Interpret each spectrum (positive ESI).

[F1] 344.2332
strong (>30%): 89.0611 133.0871 177.1117 327.1985 327.2245
medium (5-30%): 89.0699 [C3H9N2O+] 95.0534 153.0705 [C12H9+] 165.0954 179.1152 182.9286 191.0016 197.0895 239.1443 265.1628 301.1039 323.2277 328.2034
Assignment: Ion formula probably C18H31N3NaO2+. Estimated probability 0.68. Eluted at 6.9 min.

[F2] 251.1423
strong (>30%): 84.0450 [C4H6NO+] 105.0701 [C8H9+] 234.1102 [C13H16NO3+]
medium (5-30%): 79.0505 103.0518 [C3H7N2O2+] 105.0910 [C5H13O2+] 106.0755 122.0985 130.0493 [C5H8NO3+] 193.0913 201.0779 205.1388 234.1405 235.1159 251.1419 [precursor]
weak (<5%): 84.9637 121.0995 [C9H13+] 202.1222
Assignment: Ion C13H19N2O3+, likely [M+H]+ of C13H18N2O3; structure open. Estimated probability 0.83. Eluted at 7.1 min.
Structure candidates for C13H18N2O3 [M+H]+, most likely first: 2-amino-5-oxo-5-(2-phenylethylamino)pentanoic acid, NC(CCC(=O)NCCc1ccccc1)C(=O)O (in silico) (5%); 5-amino-5-oxo-2-(2-phenylethylamino)pentanoic acid, NC(=O)CCC(NCCc1ccccc1)C(=O)O (5%); not listed (90%)

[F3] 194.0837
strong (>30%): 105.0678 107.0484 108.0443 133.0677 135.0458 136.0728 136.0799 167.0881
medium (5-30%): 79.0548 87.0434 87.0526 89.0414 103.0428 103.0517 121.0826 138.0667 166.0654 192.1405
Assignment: Ion formula probably C10H12NO3+. Eluted at 7.2 min.

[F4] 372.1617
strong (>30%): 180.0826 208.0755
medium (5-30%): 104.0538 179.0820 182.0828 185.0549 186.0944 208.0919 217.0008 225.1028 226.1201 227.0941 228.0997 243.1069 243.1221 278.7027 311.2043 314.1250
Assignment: Formula candidates: C16H26N3O5S+ (83% of fragment height). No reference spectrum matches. Eluted at 7.3 min.

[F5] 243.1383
strong (>30%): 84.0454 [C4H6NO+] 86.0969 [C5H12N+] 132.1063 197.1302 [C10H17N2O2+]
medium (5-30%): 78.9500 86.1076 87.1014 132.0963 149.0985 153.0554 [C8H9O3+] 159.9676 165.0816 168.0794 178.9565 197.0616 197.1194 198.1483 199.0198
Assignment: Ion formula probably C11H19N2O4+. This scan alone may not settle the call. Estimated probability 0.74. Eluted at 7.3 min.
Structure candidates for C11H18N2O4 [M+H]+, most likely first: Pyroglutamylleucine, CC(C)CC(NC(=O)C1CCC(=O)N1)C(=O)O (9%); PyroglutamylIsoleucine, CCC(C)C(NC(=O)C1CCC(=O)N1)C(=O)O (4%); not listed (87%)

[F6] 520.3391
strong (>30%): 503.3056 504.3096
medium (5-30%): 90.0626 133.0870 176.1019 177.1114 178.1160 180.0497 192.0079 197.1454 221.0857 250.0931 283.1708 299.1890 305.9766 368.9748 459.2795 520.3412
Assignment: Neutral losses: NH3 to 503.3056. Formula: undetermined. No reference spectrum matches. Eluted at 7.7 min.

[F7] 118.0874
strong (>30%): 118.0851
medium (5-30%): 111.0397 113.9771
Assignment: Ion formula probably C5H12NO2+. This scan alone may not settle the call. Eluted at 8.8 min.

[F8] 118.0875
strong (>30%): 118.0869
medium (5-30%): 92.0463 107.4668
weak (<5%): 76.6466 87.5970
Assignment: Ion formula probably C5H12NO2+. This scan alone may not settle the call. Eluted at 8.9 min.

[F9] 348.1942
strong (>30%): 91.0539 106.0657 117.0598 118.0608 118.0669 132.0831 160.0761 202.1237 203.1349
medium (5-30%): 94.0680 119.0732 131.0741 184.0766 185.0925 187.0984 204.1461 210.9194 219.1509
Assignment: Neutral losses: C5H7NO3 to 219.1509. Formula: undetermined. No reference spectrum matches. Eluted at 8.9 min.

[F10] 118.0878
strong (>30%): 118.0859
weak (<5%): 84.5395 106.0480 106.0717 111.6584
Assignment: Ion formula probably C5H12NO2+. This scan alone may not settle the call. Eluted at 9.0 min.

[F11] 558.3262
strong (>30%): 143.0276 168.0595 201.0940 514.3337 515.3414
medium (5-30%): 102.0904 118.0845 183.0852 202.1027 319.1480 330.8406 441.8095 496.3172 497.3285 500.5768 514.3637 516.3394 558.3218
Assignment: Neutral losses: CO2 to 514.3337. Low-mass fragments fit 118.0845 C5H12NO2+. Formula: undetermined. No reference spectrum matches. Eluted at 9.1 min.

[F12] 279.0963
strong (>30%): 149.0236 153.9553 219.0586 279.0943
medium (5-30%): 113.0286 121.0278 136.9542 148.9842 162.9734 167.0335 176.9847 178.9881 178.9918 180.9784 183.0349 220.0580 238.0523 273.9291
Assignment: Ion formula probably C18H16OP+. This scan alone may not settle the call. Some main peaks are unassigned, so the spectrum may be mixed. Eluted at 10.0 min.

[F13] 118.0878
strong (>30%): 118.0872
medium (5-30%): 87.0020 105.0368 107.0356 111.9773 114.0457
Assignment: Ion formula probably C5H12NO2+. Eluted at 10.3 min.

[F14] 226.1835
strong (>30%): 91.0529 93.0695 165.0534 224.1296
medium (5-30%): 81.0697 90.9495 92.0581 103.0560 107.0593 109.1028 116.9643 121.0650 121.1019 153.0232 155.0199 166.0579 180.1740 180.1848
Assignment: Low-mass fragments fit 121.1019 C9H13+, 109.1028 C8H13+. Formula: undetermined. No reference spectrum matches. Eluted at 10.7 min.

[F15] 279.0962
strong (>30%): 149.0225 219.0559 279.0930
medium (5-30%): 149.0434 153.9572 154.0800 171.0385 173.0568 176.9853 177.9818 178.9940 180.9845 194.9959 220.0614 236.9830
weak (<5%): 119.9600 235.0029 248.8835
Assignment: Low-mass fragments fit 171.0385 C6H7N2O4+. Formula: undetermined. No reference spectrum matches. Eluted at 12.0 min.
